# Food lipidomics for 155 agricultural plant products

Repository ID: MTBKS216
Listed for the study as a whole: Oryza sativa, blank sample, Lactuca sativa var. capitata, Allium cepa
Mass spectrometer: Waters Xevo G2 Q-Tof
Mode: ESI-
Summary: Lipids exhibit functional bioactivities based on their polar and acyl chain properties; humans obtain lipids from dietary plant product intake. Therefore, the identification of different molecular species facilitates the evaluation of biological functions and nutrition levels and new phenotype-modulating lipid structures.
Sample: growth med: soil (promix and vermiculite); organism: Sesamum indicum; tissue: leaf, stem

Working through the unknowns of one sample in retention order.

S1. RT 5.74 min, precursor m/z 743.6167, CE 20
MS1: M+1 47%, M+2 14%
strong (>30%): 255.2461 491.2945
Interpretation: Best ion formula, uncertain: C47H83O6-. This scan alone may not settle the call. Much of the strong signal is not assigned to this ion.

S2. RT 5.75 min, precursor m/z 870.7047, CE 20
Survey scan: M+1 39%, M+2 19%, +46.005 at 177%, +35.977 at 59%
strong (>30%): 466.4270 [C29H56NO3-] 870.7025 [C50H96NO10- (precursor)]
medium (5-30%): 101.0249 [C4H5O3-] 113.0260 [C5H5O3-] 119.0369 179.0580 [C6H11O6-] 365.3763 [C25H49O-] 411.3809 467.4236 [C33H55O-] 708.6530 [C44H86NO5-]
weak (<5%): 131.0340 143.0381 411.3974 [C30H51-] 709.6499 [C48H85O3-]
Interpretation: Likely the lipid HexCer 44:1;O4 (C50H97NO10, [M-H]-). Another ion of the same compound would help confirm this. Estimated probability 0.81.

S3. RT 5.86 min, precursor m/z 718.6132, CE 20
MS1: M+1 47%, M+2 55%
strong (>30%): 682.6399 [C42H84NO5- (HCl lost)] 683.6372
medium (5-30%): 267.2332 [C17H31O2-] 294.2448 [C18H32NO2-] 337.3507 [C23H45O-] 383.3569 426.3942 [C26H52NO3-] 684.6436 718.6073 [C42H85ClNO5- (precursor)]
weak (<5%): 256.2299 [C15H30NO2-] 284.2597 390.3712 [C26H48NO-] 438.3972 682.7348
Interpretation: A weak lead: Cer 42:0;O4, C42H85NO5, [M+Cl]-. Another ion of the same compound would help confirm this. Estimated probability 0.56.

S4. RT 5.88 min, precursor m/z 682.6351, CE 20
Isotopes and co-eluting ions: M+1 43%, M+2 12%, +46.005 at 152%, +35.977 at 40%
strong (>30%): 337.3493 [C23H45O-] 383.3525 [C24H47O3-] 682.6337 [C42H84NO5- (precursor)]
medium (5-30%): 255.2331 [C16H31O2-] 267.2305 338.3545 382.3740 384.3541 426.3959 [C26H52NO3-] 427.3981 438.3931 [C27H52NO3-]
weak (<5%): 256.2371 284.2621 [C17H34NO2-] 408.3840 [C26H50NO2-]
Interpretation: A weak lead: Cer 42:0;O4, C42H85NO5, [M-H]-. Estimated probability 0.59.

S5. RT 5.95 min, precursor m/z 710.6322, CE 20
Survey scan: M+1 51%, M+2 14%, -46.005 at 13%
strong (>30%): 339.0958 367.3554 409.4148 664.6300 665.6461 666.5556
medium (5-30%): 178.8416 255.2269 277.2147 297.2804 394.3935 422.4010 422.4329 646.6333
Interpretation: Composition C43H84NO6-; not identified further.

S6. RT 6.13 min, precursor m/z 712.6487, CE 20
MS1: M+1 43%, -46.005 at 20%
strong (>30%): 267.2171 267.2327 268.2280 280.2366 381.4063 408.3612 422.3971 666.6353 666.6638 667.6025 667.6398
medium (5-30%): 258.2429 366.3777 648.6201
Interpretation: Best ion formula, uncertain: C43H86NO6-.

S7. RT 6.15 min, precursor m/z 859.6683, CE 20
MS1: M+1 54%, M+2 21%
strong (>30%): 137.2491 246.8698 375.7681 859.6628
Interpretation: Best ion formula, uncertain: C52H91O9-. This scan alone may not settle the call. Much of the strong signal is not assigned to this ion.

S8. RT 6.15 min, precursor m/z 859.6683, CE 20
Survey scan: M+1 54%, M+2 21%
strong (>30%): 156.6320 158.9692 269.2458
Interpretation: Best ion formula, uncertain: C52H91O9-. This scan alone may not settle the call. Much of the strong signal is not assigned to this ion.

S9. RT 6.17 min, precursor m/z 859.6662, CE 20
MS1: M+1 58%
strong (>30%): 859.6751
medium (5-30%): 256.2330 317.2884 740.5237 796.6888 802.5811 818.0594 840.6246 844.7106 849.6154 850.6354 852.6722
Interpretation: Best ion formula, uncertain: C52H91O9-. This scan alone may not settle the call.

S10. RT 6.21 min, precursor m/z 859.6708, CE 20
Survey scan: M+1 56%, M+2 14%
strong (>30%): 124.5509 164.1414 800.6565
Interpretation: Best ion formula, uncertain: C52H91O9-. This scan alone may not settle the call.

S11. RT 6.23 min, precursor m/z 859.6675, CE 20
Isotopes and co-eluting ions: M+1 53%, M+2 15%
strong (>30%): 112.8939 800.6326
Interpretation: Best ion formula, uncertain: C52H91O9-. This scan alone may not settle the call. Much of the strong signal is not assigned to this ion.

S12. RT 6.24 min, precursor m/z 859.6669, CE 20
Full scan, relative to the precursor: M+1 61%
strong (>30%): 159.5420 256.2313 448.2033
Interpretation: Best ion formula, uncertain: C52H91O9-. This scan alone may not settle the call. Much of the strong signal is not assigned to this ion.

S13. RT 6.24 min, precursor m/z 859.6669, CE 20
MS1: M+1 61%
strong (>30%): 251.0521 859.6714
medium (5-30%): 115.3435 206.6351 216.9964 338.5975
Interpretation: Best ion formula, uncertain: C52H91O9-. This scan alone may not settle the call.

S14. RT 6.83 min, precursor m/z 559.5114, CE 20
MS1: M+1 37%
strong (>30%): 515.5189 [C36H67O- (CO2 lost)] 516.5272 559.5161 [C37H67O3- (precursor)]
medium (5-30%): 517.5088 518.5019
weak (<5%): 515.9731
Interpretation: Best ion formula, uncertain: C37H67O3-. Estimated probability 0.69.

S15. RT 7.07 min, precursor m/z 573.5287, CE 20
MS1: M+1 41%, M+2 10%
strong (>30%): 529.5362 [C37H69O- (CO2 lost)] 530.5391 531.5239 573.5266 [C38H69O3- (precursor)]
medium (5-30%): 532.5236
Interpretation: Likely formula C38H70O3 ([M-H]-, ion C38H69O3-). Likely class: Pyrans. Estimated probability 0.88.
Chance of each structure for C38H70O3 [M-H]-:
  CCCCCCCCCCCCCCCCCCCCCCCCCCCCCCCCCc1cc(O)cc(=O)o1 (in silico) (13%)
  other (87%)
